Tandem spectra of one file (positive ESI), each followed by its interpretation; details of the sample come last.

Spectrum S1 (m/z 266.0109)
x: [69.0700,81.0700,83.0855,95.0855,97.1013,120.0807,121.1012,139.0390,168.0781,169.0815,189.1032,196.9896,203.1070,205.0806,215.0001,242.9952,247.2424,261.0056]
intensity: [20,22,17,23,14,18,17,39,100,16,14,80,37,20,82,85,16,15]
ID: By mass alone: 139.0390 C7H7O3+. No confident formula. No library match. tR 0.5 min.

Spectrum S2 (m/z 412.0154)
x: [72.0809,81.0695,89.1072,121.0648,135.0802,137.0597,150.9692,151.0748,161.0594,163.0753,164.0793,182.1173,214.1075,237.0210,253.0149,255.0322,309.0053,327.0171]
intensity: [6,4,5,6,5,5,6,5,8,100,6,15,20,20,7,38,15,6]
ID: By mass alone: 121.0648 C8H9O+, 89.1072 C4H13N2+, 72.0809 C4H10N+. No confident formula. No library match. tR 1.1 min.

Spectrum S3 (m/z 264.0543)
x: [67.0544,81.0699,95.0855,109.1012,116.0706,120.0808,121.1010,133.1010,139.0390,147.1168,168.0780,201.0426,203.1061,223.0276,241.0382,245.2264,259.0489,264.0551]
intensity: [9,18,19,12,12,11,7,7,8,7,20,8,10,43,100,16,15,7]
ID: By mass alone: 139.0390 C7H7O3+, 120.0808 C8H10N+, 116.0706 C5H10NO2+, 109.1012 C8H13+, 95.0855 C7H11+, 81.0699 C6H9+, 67.0544 C5H7+. No confident formula. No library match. tR 2.2 min.

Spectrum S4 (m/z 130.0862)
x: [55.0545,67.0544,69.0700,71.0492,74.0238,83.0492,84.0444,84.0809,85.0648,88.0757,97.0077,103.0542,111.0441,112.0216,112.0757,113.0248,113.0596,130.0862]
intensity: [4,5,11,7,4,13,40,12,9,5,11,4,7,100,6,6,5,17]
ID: The ion is C6H12NO2+. tR 0.7 min.

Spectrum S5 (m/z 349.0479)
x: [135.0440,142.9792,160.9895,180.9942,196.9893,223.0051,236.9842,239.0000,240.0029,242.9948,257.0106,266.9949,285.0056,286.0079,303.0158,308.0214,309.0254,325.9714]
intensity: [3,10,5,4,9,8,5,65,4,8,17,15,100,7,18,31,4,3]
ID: Reads as iron adduct ion (FeC14H17N2O5+). (p = 0.69). tR 1.7 min.

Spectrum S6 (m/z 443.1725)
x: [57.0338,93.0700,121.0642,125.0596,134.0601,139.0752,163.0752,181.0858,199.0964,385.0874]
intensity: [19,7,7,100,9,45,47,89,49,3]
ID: Formula candidates: C23H28N2O5P+ 0.69. Top candidate: [M+H]+ of C23H27N2O5P. Under C23H28N2O5P+: peaks explained: 163.0752 C10H11O2+, 139.0752 C8H11O2+, 134.0601 C8H8NO+, 125.0596 C7H9O2+, 121.0642 C8H9O+, 93.0700 C7H9+, 57.0338 C3H5O+. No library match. tR 1.3 min.

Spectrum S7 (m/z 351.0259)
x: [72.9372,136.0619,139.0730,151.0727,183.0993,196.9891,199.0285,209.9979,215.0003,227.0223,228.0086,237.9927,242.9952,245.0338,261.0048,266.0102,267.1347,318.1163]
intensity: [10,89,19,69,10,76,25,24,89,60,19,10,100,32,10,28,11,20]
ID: By mass alone: 136.0619 C5H6N5+. Often a marker: 136.0619 (protonated adenine); isomers are possible. No confident formula. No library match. tR 0.6 min.

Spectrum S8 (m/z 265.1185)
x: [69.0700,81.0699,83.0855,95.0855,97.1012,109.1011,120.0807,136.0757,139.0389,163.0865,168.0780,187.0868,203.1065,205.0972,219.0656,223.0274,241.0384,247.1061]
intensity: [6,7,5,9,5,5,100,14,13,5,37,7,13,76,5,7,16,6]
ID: Tentative composition C13H17N2O4+. (p = 0.63). tR 1.5 min.
Annotated peaks: 219.0656 = C12H11O4+; 205.0972 = C11H13N2O2+; 187.0868 = C11H11N2O+; 168.0780 = C9H12O3+•; 163.0865 = C9H11N2O+; 139.0389 = C7H7O3+; 136.0757 = C8H10NO+; 120.0807 = C8H10N+; 109.1011 = C8H13+; 97.1012 = C7H13+; 95.0855 = C7H11+; 83.0855 = C6H11+; 81.0699 = C6H9+; 69.0700 = C5H9+

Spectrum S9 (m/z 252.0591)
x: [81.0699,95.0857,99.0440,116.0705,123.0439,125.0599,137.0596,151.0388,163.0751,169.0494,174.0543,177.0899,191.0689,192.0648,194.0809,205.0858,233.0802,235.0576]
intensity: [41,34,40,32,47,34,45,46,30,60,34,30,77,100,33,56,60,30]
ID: By mass alone: 116.0705 C5H10NO2+, 99.0440 C5H7O2+. No confident formula. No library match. tR 1.0 min.

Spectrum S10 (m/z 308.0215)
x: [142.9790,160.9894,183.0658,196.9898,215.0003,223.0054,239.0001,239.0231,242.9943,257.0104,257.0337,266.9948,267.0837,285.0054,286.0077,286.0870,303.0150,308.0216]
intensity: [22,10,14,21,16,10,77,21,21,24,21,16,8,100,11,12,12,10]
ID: Reads as metal adduct ion. (p = 0.51). tR 1.6 min.

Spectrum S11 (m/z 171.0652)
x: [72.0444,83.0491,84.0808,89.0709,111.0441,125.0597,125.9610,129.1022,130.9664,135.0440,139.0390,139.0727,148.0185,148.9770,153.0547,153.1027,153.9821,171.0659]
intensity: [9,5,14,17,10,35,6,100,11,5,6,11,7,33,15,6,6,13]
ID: Mass differences fit H2O to 153.0547, CH2O2 to 125.0597. By mass alone: 153.0547 C8H9O3+, 139.0390 C7H7O3+, 125.0597 C7H9O2+, 111.0441 C6H7O2+, 89.0709 C3H9N2O+, 83.0491 C5H7O+. No confident formula. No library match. tR 0.6 min.

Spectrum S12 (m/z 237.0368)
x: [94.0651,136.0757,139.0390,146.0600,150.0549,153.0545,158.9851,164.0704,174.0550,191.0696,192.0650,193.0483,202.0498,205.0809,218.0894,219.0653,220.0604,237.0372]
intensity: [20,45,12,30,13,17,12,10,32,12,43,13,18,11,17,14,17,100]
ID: By mass alone: 153.0545 C8H9O3+, 139.0390 C7H7O3+. No confident formula. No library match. tR 0.5 min.

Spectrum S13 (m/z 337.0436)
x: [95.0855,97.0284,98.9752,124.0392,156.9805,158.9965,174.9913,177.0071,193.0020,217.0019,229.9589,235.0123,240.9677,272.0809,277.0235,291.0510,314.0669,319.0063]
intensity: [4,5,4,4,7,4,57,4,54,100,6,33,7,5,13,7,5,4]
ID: Reads as metal adduct ion. (p = 0.84). tR 0.3 min.

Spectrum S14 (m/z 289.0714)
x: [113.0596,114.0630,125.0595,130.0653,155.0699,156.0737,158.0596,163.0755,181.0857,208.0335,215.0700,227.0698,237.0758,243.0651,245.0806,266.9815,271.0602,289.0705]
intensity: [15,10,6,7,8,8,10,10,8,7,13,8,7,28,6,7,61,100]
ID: Tentative composition C15H13O6+. (p = 0.83). tR 1.2 min.
Annotated peaks: 289.0705 = precursor; 271.0602 = C15H11O5+; 245.0806 = C14H13O4+; 243.0651 = C14H11O4+; 227.0698 = C14H11O3+; 215.0700 = C13H11O3+; 125.0595 = C7H9O2+

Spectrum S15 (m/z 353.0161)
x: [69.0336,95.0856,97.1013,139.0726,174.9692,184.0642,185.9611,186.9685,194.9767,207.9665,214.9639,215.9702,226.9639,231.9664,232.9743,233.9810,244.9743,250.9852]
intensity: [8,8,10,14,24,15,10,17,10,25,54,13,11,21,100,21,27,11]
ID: Reads as inorganic or metal-containing ion. (p = 0.65). tR 0.4 min.

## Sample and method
Source: Alternaria
Mass spectrometer: Q Exactive
Time: 3 weeks
Extract: ethyl acetate
Method: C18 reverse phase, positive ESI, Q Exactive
Material: fungal culture extract
Study: Chemical and Genetic Fungal Diversity
Repository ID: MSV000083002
